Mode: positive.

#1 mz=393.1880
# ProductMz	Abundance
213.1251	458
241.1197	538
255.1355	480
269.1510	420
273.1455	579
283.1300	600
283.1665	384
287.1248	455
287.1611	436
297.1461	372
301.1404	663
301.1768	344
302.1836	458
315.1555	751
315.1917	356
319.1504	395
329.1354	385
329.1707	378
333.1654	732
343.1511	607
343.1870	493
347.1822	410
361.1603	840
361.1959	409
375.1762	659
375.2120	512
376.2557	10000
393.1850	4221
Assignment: The ion is C21H29O7+. Some main peaks are unassigned, so the spectrum may be mixed. Retention 493 s.

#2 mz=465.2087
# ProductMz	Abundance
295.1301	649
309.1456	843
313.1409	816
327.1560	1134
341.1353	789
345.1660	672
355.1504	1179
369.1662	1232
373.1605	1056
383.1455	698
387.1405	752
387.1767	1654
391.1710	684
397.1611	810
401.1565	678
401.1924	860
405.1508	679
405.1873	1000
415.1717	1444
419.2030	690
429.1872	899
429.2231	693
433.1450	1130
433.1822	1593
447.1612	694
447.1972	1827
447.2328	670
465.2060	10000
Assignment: C24H33O9+; most likely C24H32O9 as [M+H]+. No structure assigned. Confidence 0.85. Retention 419 s.

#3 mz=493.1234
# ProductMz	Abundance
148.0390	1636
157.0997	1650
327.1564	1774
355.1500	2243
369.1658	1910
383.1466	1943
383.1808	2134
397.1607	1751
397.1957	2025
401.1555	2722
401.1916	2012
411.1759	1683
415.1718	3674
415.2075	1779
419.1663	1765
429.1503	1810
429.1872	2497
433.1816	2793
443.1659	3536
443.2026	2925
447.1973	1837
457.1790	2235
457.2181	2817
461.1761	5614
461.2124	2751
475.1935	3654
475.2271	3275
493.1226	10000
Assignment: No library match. Formula: undetermined. Small ions: 157.0997 C12H13+. Retention 454 s.

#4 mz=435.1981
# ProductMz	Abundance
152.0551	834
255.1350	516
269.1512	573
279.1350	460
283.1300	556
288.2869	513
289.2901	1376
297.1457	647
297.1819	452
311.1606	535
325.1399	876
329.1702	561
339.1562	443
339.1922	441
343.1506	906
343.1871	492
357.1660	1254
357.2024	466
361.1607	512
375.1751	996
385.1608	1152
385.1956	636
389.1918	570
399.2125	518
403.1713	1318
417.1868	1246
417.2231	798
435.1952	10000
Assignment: C23H31O8+; most likely C23H30O8 as [M+H]+. No structure assigned. Confidence 0.86. Retention 459 s.

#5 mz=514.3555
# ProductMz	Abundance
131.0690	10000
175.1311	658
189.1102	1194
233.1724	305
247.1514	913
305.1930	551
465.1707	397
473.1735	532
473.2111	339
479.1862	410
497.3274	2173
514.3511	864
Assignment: Ion formula probably C24H52NO10+. Confidence 0.64. Retention 411 s.
Ranked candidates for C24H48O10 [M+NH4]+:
CC(O)COC(C)COC(C)COC(C)COC(C)COC(C)COC(C)COC(C)C(=O)O (in silico), p=0.12
something else, p=0.88

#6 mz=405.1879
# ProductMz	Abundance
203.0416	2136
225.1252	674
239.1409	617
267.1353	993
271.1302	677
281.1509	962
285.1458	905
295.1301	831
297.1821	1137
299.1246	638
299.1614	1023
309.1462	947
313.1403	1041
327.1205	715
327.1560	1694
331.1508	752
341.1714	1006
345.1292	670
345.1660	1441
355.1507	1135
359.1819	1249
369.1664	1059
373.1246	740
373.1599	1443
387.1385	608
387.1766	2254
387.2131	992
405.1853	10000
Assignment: C22H29O7+; most likely C22H28O7 as [M+H]+. No structure assigned. This scan alone may not settle the call. Confidence 0.83. Retention 411 s.

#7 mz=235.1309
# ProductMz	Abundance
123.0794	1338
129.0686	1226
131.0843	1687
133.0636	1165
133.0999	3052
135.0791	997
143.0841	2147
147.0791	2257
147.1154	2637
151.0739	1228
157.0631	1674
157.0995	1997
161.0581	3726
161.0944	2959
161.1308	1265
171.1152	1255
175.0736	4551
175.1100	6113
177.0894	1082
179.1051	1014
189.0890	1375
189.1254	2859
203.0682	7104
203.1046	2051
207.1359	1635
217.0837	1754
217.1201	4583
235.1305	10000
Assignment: The ion is C14H19O3+. Confidence 1.00. Retention 406 s.

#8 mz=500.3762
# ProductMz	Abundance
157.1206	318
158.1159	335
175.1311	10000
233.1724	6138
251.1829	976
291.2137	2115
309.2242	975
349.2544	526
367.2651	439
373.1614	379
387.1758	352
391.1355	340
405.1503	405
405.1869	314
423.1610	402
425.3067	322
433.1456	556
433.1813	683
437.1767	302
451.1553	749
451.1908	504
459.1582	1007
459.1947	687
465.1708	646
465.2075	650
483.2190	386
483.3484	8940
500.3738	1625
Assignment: Likely PPG (8), CC(O)COC(C)COC(C)COC(C)COC(C)COC(C)COC(C)COC(C)CO or a close isomer (C24H50O9, [M+NH4]+). Confidence 0.70. Retention 406 s.
Ranked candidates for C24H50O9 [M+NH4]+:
PPG (8), CC(O)COC(C)COC(C)COC(C)COC(C)COC(C)COC(C)COC(C)CO, p=0.14
OCCCOCCCOCCCOCCCOCCCOCCCOCCCOCCCO, p=0.04
something else, p=0.82

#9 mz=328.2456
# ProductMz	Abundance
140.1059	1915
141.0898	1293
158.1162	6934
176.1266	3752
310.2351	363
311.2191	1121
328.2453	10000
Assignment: Likely CC(C)CC1NC(=O)CCCCCCCC(C)OC(=O)CC1O or a close isomer (C18H33NO4, [M+H]+). Confidence 0.75. Retention 404 s.
Ranked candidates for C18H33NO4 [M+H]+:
CC(C)CC1NC(=O)CCCCCCCC(C)OC(=O)CC1O, p=0.17
something else, p=0.83

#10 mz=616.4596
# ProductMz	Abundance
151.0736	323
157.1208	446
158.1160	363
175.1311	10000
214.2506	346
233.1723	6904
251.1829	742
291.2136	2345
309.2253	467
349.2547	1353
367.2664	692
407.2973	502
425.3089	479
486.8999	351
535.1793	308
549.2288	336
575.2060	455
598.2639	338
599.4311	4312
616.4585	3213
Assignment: [M+NH4]+ of C30H62O11; a weak lead is PPG (10), CC(O)COC(C)COC(C)COC(C)COC(C)COC(C)COC(C)COC(C)COC(C)COC(C)CO or something close to it. Confidence 0.70. Retention 483 s.
Ranked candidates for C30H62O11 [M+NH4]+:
PPG (10), CC(O)COC(C)COC(C)COC(C)COC(C)COC(C)COC(C)COC(C)COC(C)COC(C)CO, p=0.27
something else, p=0.73

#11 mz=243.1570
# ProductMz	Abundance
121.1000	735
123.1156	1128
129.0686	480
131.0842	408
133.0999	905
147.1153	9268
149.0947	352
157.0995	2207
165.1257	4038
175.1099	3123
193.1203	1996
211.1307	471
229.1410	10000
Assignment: A weak lead: FA 12:2;O2 methyl ester, C13H22O4, [M+H]+. Confidence 0.54. Retention 470 s.

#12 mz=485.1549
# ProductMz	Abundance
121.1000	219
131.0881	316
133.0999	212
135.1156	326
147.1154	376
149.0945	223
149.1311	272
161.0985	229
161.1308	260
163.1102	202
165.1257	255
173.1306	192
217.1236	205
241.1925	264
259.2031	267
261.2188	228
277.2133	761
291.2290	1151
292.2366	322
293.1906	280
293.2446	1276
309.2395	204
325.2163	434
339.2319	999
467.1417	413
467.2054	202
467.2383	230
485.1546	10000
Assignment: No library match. Formula: undetermined. Small ions: 149.1311 C11H17+, 147.1154 C11H15+, 135.1156 C10H15+. Retention 466 s.

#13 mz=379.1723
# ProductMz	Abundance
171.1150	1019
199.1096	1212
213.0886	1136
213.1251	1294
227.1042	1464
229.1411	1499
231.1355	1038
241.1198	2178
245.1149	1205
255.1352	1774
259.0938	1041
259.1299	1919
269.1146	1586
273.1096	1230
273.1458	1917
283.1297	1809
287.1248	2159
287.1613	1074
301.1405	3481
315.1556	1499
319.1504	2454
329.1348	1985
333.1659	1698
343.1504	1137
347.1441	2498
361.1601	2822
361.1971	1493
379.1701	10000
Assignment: C20H27O7+; most likely C20H26O7 as [M+H]+. No structure assigned. Confidence 0.86. Retention 397 s.

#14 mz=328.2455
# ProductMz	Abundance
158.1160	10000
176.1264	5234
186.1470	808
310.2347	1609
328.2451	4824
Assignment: Likely CC(C)CC1NC(=O)CCCCCCCC(C)OC(=O)CC1O or a close isomer (C18H33NO4, [M+H]+). Confidence 0.74. Retention 463 s.
Ranked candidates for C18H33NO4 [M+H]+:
CC(C)CC1NC(=O)CCCCCCCC(C)OC(=O)CC1O, p=0.15
something else, p=0.85

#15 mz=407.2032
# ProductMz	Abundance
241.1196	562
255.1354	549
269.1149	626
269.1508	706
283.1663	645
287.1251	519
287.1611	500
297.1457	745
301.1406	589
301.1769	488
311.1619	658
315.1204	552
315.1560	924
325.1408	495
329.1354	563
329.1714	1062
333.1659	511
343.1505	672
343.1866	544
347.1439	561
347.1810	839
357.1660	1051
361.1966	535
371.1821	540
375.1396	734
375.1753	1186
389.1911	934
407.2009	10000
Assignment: C22H31O7+; most likely C22H30O7 as [M+H]+. No structure assigned. Confidence 0.83. Retention 470 s.

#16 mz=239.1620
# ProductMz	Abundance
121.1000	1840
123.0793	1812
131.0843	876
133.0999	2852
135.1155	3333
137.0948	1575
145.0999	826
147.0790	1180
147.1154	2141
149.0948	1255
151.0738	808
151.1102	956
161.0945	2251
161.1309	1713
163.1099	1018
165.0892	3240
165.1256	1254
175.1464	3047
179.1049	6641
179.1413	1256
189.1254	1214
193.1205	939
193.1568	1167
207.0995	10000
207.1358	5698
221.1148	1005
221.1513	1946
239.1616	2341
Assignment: The ion is C14H23O3+. Confidence 0.99. Retention 450 s.

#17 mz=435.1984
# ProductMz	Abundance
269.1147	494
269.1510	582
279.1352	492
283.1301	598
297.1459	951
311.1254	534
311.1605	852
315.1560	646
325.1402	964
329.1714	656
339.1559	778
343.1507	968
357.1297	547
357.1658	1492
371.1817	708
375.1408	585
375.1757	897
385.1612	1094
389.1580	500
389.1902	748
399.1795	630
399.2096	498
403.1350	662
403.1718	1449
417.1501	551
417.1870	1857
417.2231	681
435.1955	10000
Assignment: C23H31O8+; most likely C23H30O8 as [M+H]+. No structure assigned. Confidence 0.90. Retention 416 s.

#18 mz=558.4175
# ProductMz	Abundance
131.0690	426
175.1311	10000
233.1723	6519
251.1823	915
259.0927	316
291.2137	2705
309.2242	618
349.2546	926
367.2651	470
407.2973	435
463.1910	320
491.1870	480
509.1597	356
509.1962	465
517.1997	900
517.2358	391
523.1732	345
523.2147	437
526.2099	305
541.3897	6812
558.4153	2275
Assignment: [M+NH4]+ of C27H56O10; a weak lead is PPG (9), CC(O)COC(C)COC(C)COC(C)COC(C)COC(C)COC(C)COC(C)COC(C)CO or something close to it. Confidence 0.54. Retention 446 s.
Ranked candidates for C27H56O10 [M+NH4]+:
PPG (9), CC(O)COC(C)COC(C)COC(C)COC(C)COC(C)COC(C)COC(C)COC(C)CO, p=0.18
something else, p=0.82

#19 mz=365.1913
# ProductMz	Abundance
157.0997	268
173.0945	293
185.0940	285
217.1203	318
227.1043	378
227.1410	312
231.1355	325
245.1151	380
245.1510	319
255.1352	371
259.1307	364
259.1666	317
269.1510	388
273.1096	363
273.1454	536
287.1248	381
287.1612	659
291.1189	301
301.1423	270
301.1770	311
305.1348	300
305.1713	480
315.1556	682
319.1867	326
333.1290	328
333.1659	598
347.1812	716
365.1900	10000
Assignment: C20H29O6+; most likely C20H28O6 as [M+H]+. No structure assigned. Confidence 0.89. Retention 492 s.

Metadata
Listed for the study as a whole: Synechococcus, environmental samples
Instrument: Orbitrap Fusion
Preparation in this study: Solid-phase extraction (PPL) of marine DOM; LC-MS/MS in positive mode on an Orbitrap Fusion.
This injection: material: algal extract diluted in marine DOM; method: positive mode MS2, Orbitrap Fusion
Study: DOM Interlab-LCMS 2021 - lab20
Tags: DOM, Inter-Lab study
Accession: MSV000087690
